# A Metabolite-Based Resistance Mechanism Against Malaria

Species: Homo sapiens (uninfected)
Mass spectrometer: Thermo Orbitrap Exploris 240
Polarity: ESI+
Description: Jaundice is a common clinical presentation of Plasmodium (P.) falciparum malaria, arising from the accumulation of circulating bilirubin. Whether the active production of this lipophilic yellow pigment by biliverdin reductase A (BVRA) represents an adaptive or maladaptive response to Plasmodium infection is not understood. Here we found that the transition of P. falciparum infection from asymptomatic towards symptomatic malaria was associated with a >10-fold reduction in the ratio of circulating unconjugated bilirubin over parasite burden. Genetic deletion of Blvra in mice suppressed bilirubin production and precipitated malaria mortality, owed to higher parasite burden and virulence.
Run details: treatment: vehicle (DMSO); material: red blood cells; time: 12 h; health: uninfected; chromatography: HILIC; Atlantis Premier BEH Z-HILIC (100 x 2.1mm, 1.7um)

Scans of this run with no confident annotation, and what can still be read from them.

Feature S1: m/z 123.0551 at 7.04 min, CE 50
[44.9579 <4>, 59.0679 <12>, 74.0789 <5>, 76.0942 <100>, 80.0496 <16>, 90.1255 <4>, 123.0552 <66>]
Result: Ion formula probably C6H7N2O+. Some main peaks are unassigned, so the spectrum may be mixed. The spectrum may be mixed.

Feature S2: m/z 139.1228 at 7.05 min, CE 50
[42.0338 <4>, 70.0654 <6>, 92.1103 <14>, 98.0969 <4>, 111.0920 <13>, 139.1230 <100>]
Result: Peaks explained: 111.0920 C6H11N2+, 98.0969 C6H12N+, 70.0654 C4H8N+, 42.0338 C2H4N+. Ion formula probably C8H15N2+. Estimated probability 0.89.

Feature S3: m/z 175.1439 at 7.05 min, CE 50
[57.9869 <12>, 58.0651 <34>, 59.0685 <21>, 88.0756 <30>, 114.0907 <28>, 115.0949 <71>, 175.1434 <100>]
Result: Peaks explained: 114.0907 C6H12NO+, 88.0756 C4H10NO+, 58.0651 C3H8N+. Composition C8H19N2O2+; not identified further. The spectrum may be mixed.

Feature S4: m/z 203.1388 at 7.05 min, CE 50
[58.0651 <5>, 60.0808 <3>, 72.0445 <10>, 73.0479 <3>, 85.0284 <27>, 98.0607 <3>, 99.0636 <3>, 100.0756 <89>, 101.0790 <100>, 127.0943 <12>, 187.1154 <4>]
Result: Fragment formulas: 100.0756 C5H10NO+, 85.0284 C4H5O2+. Ion formula probably C9H19N2O3+. Estimated probability 0.50.

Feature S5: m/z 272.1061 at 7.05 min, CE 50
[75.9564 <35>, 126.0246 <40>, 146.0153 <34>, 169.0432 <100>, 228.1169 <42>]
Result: Composition C11H18N3O3S+; not identified further. A better scan would help confirm this. Estimated probability 0.98.

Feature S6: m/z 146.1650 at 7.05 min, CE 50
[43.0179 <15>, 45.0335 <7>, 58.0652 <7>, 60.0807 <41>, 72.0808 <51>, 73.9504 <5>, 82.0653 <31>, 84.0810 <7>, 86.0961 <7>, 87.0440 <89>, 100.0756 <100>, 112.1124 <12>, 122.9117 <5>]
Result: Assigned ions: 72.0808 C4H10N+, 60.0807 C3H10N+. Likely spermidine, NCCCCNCCCN (C7H19N3, [M+H]+). Some main peaks are unassigned, so the spectrum may be mixed. The spectrum may be mixed.

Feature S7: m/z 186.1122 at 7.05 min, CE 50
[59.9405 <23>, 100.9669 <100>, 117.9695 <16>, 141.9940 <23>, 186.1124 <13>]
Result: Composition C9H16NO3+; not identified further. A better scan would help confirm this. Some main peaks are unassigned, so the spectrum may be mixed. The spectrum may be mixed.

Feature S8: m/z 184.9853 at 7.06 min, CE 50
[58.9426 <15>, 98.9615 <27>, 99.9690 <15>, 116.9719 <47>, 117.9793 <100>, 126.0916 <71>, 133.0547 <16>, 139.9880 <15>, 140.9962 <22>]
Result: Likely inorganic or metal-containing ion. Estimated probability 0.80.

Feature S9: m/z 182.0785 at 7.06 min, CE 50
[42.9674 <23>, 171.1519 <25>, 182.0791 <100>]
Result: Ion formula probably C7H13NNaO3+. A better scan would help confirm this.

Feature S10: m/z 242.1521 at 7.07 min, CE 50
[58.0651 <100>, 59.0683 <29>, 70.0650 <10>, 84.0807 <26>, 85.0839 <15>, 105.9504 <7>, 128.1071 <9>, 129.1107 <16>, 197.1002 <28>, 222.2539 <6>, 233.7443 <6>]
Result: No annotation. The spectrum may be mixed.

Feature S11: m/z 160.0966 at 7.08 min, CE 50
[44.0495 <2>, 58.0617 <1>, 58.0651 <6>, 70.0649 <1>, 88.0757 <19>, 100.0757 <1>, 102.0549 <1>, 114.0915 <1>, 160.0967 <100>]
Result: Main product ions: 88.0757 C4H10NO+, 58.0651 C3H8N+. Likely Betonicine, C[N+]1(C)CC(O)CC1C(=O)[O-] (C7H13NO3, [M+H]+). Estimated probability 0.83.
Possible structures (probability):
- 0.83 Betonicine, C[N+]1(C)CC(O)CC1C(=O)[O-] as [M+H]+
- 0.05 4-methyl-1,4-oxazepane-6-carboxylic acid, CN1CCOCC(C(=O)O)C1 as [M+H]+
- 0.04 4-hydroxy-1,1-dimethyl-3-pyrrolidin-1-iumcarboxylic acid, C[N+]1(C)CC(O)C(C(=O)O)C1 as [M]+
- 0.08 other

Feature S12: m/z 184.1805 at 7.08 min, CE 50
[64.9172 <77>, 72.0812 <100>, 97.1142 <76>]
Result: Ion formula probably C10H22N3+. The spectrum may be mixed.

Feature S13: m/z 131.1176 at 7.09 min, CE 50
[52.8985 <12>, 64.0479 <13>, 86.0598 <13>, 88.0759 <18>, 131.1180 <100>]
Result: Assigned ions: 88.0759 C4H10NO+, 86.0598 C4H8NO+. Likely formula C6H14N2O ([M+H]+, ion C6H15N2O+). Estimated probability 0.85.

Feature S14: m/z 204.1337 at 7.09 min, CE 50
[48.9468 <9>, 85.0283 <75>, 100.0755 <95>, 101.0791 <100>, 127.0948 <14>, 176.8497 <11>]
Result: Not annotated. The spectrum may be mixed.

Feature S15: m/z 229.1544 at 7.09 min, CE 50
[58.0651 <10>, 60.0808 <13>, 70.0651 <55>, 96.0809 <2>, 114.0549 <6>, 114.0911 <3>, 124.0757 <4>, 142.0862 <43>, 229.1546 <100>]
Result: Likely Tmap, CC(C(=O)N1CCCC1C(=O)[O-])[N+](C)(C)C (C11H21N2O3, [M]+). Class: Carboxylic acids and derivatives. Estimated probability 0.70.
Possible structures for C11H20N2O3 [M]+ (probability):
- 0.70 Tmap, CC(C(=O)N1CCCC1C(=O)[O-])[N+](C)(C)C
- 0.30 other

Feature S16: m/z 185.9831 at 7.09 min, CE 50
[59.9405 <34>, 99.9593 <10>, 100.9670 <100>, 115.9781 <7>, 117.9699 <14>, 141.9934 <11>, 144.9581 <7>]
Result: Likely inorganic or metal-containing ion. Estimated probability 0.80.

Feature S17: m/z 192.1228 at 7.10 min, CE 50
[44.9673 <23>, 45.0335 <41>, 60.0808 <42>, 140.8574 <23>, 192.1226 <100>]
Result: Fragment formulas: 60.0808 C3H10N+, 45.0335 C2H5O+. Likely formula C8H17NO4 ([M+H]+, ion C8H18NO4+). Estimated probability 0.76.

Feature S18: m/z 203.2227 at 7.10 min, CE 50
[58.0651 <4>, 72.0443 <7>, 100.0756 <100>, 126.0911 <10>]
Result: Ion formula probably C10H27N4+. The spectrum may be mixed.

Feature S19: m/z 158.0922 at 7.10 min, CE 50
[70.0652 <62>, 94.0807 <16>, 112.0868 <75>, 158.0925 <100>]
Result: Fragments: 112.0868 C5H10N3+, 70.0652 C4H8N+. Likely formula C6H11N3O2 ([M+H]+, ion C6H12N3O2+). Class: Carboxylic acids and derivatives. Estimated probability 0.85.

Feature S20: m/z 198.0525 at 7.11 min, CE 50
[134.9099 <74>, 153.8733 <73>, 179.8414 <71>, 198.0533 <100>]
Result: Composition C7H13KNO3+; not identified further. Another ion of the same compound would help confirm this. Some main peaks are unassigned, so the spectrum may be mixed. The spectrum may be mixed.

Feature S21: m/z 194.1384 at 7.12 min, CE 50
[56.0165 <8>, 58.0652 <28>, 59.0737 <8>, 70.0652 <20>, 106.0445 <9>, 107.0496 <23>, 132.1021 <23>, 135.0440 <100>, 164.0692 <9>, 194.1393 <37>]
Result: Peaks explained: 132.1021 C6H14NO2+, 70.0652 C4H8N+, 58.0652 C3H8N+. Composition C8H20NO4+; not identified further. The spectrum may be mixed.

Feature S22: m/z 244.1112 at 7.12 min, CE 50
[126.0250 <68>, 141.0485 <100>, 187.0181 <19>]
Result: Ion formula probably C10H18N3O2S+. Estimated probability 0.56.
Possible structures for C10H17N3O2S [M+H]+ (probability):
- 0.44 S-methyl-ergothioneine, CSc1ncc(CC(C(=O)[O-])[N+](C)(C)C)[nH]1
- 0.56 other
